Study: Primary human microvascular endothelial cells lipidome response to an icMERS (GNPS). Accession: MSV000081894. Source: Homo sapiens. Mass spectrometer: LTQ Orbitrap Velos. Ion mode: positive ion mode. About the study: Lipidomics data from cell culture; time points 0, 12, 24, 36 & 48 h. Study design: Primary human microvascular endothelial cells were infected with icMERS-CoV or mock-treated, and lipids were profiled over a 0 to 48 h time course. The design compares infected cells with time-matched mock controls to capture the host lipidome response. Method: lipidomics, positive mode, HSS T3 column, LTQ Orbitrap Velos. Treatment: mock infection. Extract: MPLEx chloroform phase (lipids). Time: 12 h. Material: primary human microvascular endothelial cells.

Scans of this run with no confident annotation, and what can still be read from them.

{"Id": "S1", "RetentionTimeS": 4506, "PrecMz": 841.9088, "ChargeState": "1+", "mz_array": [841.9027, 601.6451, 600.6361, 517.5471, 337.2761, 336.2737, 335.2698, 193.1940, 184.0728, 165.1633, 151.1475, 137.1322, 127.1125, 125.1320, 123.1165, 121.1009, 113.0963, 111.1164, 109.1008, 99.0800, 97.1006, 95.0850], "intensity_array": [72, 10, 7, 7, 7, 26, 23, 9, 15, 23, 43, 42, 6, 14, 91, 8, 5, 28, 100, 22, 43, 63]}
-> Small ions: 165.1633 C12H21+, 151.1475 C11H19+, 137.1322 C10H17+, 125.1320 C9H17+, 123.1165 C9H15+, 121.1009 C9H13+, 113.0963 C7H13O+, 111.1164 C8H15+, 109.1008 C8H13+, 99.0800 C6H11O+, 97.1006 C7H13+, 95.0850 C7H11+.

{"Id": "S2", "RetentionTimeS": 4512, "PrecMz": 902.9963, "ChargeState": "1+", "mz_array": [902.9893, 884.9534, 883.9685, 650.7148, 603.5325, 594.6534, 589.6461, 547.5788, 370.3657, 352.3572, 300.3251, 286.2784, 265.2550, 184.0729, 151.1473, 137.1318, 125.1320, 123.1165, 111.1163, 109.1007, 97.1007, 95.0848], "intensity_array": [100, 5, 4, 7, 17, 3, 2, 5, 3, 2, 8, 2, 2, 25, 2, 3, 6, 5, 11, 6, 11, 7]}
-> Small ions: 151.1473 C11H19+, 137.1318 C10H17+, 125.1320 C9H17+, 123.1165 C9H15+, 111.1163 C8H15+, 109.1007 C8H13+, 97.1007 C7H13+, 95.0848 C7H11+.

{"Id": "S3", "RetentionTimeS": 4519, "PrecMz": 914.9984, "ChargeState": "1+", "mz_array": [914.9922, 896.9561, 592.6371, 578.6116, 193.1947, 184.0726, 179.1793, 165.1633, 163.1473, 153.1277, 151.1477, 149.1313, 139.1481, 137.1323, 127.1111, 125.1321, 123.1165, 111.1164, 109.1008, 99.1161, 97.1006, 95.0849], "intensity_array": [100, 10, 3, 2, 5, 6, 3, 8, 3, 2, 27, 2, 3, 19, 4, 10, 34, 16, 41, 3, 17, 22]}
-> Small ions: 165.1633 C12H21+, 163.1473 C12H19+, 151.1477 C11H19+, 139.1481 C10H19+, 137.1323 C10H17+, 125.1321 C9H17+, 123.1165 C9H15+, 111.1164 C8H15+, 109.1008 C8H13+, 99.1161 C7H15+, 97.1006 C7H13+, 95.0849 C7H11+.

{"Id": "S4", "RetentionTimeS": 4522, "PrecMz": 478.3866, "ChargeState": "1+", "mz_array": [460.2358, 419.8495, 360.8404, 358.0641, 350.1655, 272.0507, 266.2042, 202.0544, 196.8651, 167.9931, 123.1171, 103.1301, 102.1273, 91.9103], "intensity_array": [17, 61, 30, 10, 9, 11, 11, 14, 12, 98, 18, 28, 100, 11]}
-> Ion formula probably C29H52NO4+. A better scan would help confirm this.

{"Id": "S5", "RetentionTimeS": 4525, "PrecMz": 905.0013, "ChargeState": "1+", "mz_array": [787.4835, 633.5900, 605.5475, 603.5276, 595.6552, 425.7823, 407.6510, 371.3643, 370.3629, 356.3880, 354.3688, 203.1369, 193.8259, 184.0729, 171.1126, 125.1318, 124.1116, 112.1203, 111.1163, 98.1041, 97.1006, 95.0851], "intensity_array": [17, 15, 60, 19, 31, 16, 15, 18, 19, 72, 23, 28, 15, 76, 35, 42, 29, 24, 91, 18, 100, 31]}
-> Small ions: 125.1318 C9H17+, 124.1116 C8H14N+, 111.1163 C8H15+, 97.1006 C7H13+, 95.0851 C7H11+.

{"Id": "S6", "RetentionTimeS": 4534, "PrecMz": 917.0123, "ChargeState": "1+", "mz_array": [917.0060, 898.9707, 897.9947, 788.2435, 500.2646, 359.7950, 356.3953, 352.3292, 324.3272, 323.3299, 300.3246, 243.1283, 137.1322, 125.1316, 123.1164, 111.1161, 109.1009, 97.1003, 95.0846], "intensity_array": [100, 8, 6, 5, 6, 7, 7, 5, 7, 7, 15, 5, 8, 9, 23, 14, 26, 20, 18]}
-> Small ions: 137.1322 C10H17+, 125.1316 C9H17+, 123.1164 C9H15+, 111.1161 C8H15+, 109.1009 C8H13+, 97.1003 C7H13+, 95.0846 C7H11+.

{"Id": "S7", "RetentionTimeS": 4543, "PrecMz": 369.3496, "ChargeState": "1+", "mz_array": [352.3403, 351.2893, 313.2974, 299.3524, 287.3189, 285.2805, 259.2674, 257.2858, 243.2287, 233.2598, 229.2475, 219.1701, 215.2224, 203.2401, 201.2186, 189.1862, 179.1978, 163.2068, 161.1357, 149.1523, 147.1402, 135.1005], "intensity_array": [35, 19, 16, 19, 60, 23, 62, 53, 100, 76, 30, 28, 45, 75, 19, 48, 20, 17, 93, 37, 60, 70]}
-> The ion is C27H45+. A better scan would help confirm this. Much of the strong signal is not assigned to this ion.

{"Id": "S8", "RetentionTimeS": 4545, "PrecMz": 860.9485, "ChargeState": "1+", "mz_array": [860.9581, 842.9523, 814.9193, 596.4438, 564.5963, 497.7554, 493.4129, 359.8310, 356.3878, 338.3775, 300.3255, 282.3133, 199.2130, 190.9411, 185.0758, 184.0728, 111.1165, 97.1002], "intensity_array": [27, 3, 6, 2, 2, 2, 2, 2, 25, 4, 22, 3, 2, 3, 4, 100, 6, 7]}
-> Small ions: 111.1165 C8H15+, 97.1002 C7H13+.

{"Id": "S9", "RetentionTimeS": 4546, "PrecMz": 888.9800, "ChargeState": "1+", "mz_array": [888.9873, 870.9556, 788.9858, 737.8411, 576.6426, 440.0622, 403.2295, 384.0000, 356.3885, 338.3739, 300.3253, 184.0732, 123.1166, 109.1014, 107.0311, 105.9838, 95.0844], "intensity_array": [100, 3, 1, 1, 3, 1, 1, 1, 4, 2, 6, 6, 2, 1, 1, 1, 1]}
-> Small ions: 123.1166 C9H15+, 109.1014 C8H13+, 95.0844 C7H11+.

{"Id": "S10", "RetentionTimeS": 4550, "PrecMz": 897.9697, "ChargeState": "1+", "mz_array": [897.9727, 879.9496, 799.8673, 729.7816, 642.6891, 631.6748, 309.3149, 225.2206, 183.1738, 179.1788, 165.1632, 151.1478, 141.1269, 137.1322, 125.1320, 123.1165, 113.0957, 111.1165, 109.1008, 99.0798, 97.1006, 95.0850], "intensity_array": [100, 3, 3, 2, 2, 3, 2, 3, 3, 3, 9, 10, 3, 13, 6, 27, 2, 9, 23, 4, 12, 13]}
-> Small ions: 165.1632 C12H21+, 151.1478 C11H19+, 141.1269 C9H17O+, 137.1322 C10H17+, 125.1320 C9H17+, 123.1165 C9H15+, 113.0957 C7H13O+, 111.1165 C8H15+, 109.1008 C8H13+, 97.1006 C7H13+, 95.0850 C7H11+.

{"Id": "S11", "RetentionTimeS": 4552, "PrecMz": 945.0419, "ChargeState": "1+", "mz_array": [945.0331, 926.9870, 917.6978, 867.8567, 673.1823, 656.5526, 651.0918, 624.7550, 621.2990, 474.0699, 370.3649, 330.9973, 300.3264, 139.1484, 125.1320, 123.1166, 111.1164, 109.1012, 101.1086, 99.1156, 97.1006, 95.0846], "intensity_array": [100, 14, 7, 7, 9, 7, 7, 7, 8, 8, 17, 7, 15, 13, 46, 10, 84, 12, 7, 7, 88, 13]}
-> Small ions: 139.1484 C10H19+, 125.1320 C9H17+, 123.1166 C9H15+, 111.1164 C8H15+, 109.1012 C8H13+, 97.1006 C7H13+, 95.0846 C7H11+.

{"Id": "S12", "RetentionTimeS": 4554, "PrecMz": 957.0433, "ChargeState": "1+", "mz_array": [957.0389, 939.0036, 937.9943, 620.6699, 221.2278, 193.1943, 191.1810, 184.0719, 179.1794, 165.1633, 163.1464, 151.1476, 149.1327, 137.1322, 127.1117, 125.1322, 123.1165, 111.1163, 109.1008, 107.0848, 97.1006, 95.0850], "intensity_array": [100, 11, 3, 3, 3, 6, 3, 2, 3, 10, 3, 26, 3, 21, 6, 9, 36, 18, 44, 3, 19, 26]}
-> Small ions: 165.1633 C12H21+, 151.1476 C11H19+, 149.1327 C11H17+, 137.1322 C10H17+, 127.1117 C8H15O+, 125.1322 C9H17+, 123.1165 C9H15+, 111.1163 C8H15+, 109.1008 C8H13+, 107.0848 C8H11+, 97.1006 C7H13+, 95.0850 C7H11+.

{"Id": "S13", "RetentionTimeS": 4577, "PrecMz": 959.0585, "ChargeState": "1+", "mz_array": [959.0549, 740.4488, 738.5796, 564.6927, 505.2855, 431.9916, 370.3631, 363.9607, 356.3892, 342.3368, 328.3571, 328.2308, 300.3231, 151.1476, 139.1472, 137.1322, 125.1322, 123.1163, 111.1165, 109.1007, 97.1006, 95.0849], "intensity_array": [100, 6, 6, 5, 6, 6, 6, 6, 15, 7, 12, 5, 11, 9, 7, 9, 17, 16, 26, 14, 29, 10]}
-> Small ions: 151.1476 C11H19+, 139.1472 C10H19+, 137.1322 C10H17+, 125.1322 C9H17+, 123.1163 C9H15+, 111.1165 C8H15+, 109.1007 C8H13+, 97.1006 C7H13+, 95.0849 C7H11+.

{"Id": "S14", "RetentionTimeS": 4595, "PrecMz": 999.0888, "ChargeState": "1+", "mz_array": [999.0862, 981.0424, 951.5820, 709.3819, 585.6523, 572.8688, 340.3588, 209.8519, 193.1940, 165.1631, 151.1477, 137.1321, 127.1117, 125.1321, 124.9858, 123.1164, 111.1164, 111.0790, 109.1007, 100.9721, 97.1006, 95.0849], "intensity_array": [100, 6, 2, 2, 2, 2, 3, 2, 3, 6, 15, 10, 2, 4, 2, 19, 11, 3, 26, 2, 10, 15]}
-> Small ions: 165.1631 C12H21+, 151.1477 C11H19+, 137.1321 C10H17+, 127.1117 C8H15O+, 125.1321 C9H17+, 123.1164 C9H15+, 111.1164 C8H15+, 109.1007 C8H13+, 97.1006 C7H13+, 95.0849 C7H11+.

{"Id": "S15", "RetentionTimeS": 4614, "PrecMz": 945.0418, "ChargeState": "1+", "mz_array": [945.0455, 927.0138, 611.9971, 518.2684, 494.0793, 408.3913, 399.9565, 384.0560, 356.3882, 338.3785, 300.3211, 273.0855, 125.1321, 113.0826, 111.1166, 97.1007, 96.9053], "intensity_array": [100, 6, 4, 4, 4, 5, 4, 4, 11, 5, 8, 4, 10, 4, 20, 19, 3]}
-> Small ions: 125.1321 C9H17+, 111.1166 C8H15+, 97.1007 C7H13+.

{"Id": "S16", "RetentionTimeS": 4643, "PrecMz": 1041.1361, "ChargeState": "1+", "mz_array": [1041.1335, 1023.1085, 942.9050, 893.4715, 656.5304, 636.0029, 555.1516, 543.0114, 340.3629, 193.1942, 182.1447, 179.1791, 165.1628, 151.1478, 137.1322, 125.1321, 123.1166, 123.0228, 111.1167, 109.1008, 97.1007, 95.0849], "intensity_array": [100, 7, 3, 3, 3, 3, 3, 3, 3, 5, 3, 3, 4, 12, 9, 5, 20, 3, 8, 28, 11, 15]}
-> Small ions: 165.1628 C12H21+, 151.1478 C11H19+, 137.1322 C10H17+, 125.1321 C9H17+, 123.1166 C9H15+, 111.1167 C8H15+, 109.1008 C8H13+, 97.1007 C7H13+, 95.0849 C7H11+.

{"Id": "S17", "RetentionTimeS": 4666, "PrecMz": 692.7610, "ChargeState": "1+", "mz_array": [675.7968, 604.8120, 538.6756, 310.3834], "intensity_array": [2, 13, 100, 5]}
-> Likely inorganic or metal-containing ion.

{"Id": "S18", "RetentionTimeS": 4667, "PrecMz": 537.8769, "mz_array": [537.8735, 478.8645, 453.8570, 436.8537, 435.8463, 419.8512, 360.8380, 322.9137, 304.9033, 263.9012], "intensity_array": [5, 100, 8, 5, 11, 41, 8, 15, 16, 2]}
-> Likely inorganic or metal-containing ion.

{"Id": "S19", "RetentionTimeS": 4672, "PrecMz": 706.7756, "ChargeState": "1+", "mz_array": [706.7842, 662.7552, 618.6853, 594.6526, 578.6575, 576.6423, 548.6106, 538.5894, 520.5801, 510.5612, 384.4184, 356.3876, 352.3932, 338.3770, 324.3615, 310.3460, 300.3253, 296.3305, 286.3096, 282.3147, 268.2997, 184.0730], "intensity_array": [3, 3, 4, 25, 28, 89, 63, 20, 4, 3, 3, 4, 3, 100, 6, 10, 7, 2, 4, 96, 6, 22], "ion": ["C48H100NO+ (precursor)", "", "", "C40H84NO+", "C40H84N+", "C40H82N+", "C38H78N+", "C36H76NO+", "", "", "", "C23H50NO+", "", "C23H48N+", "C22H46N+", "C21H44N+", "C19H42NO+", "", "", "C19H40N+", "C18H38N+", ""]}
-> Ion formula probably C48H100NO+.

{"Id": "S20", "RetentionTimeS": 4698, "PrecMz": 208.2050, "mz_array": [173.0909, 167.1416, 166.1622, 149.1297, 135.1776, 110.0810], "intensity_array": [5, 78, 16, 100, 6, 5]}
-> Ion formula probably C14H26N+. Much of the strong signal is not assigned to this ion.

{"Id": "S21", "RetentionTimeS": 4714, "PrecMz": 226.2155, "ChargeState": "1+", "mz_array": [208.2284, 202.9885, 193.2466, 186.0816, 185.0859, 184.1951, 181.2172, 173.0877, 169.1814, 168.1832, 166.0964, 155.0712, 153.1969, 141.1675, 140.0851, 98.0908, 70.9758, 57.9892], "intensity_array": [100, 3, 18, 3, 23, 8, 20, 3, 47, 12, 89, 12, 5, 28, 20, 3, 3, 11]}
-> Ion formula probably C14H28NO+. A better scan would help confirm this. Much of the strong signal is not assigned to this ion.

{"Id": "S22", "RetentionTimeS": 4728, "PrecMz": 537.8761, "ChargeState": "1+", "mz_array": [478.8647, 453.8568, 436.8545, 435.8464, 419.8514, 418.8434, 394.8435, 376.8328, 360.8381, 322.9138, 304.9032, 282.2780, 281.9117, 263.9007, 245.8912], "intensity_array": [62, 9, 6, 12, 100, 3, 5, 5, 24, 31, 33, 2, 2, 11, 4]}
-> Likely inorganic or metal-containing ion.
